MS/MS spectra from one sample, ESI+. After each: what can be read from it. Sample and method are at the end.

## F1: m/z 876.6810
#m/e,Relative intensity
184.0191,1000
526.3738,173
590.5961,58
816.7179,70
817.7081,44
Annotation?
Ion formula probably C52H95NO7P+. A better scan would help confirm this. Much of the strong signal is not assigned to this ion. It comes off at 1426 s.

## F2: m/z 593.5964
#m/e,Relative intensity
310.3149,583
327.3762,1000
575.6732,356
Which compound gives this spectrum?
Ion formula probably C38H77N2O2+. A better scan would help confirm this. It comes off at 1439 s.

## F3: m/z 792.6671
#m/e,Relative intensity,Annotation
184.0731,200,C9H12O4+•
185.0769,60,
250.2526,116,C17H32N+
262.2524,1000,C18H32N+
264.2679,231,C18H34N+
280.2629,102,C18H34NO+
614.6232,49,C42H80NO+
667.6189,48,
What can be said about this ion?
A weak lead: HexCer 42:2;O2, C48H91NO8, [M+H-H2O]+. It comes off at 1424 s.

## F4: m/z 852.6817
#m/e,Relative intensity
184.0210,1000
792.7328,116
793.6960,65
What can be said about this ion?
Ion formula probably C50H95NO7P+. A better scan would help confirm this. Much of the strong signal is not assigned to this ion. It comes off at 1439 s.

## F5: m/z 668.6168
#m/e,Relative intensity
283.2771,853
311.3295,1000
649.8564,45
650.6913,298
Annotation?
Ion formula C41H82NO5+; adduct and structure open. A better scan would help confirm this. It comes off at 1434 s.

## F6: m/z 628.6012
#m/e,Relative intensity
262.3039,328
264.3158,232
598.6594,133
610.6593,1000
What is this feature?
Ion formula C42H78NO2+; adduct and structure open. A better scan would help confirm this. Much of the strong signal is not assigned to this ion. It comes off at 1423 s.

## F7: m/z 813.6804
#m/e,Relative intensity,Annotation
184.0844,1000,C8H12N2O3+•
618.7758,46,
651.7495,93,
689.6779,43,C46H89O3+
753.7231,86,
783.5368,239,
784.4302,206,
795.8011,236,
Annotation?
C47H94N2O6P+; most likely C47H93N2O6P as [M+H]+. No structure assigned. Likely class: Sphingolipids. A better scan would help confirm this. It comes off at 1431 s.

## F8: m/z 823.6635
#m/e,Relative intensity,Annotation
146.9817,143,C2H5NaO4P+
640.5996,1000,
641.6030,328,
764.5925,435,C43H84NNaO6P+ (C3H9N lost)
765.5949,155,
What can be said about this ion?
C46H93N2NaO6P+; most likely C46H93N2O6P as [M+Na]+. No structure assigned. Likely class: Sphingolipids. It comes off at 1425 s.

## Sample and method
Sample origin: Homo sapiens
Instrument: LTQ Velos ETD
Clinical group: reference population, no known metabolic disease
Material: blood plasma
Method: LC-MS/MS lipidomics positive mode
Data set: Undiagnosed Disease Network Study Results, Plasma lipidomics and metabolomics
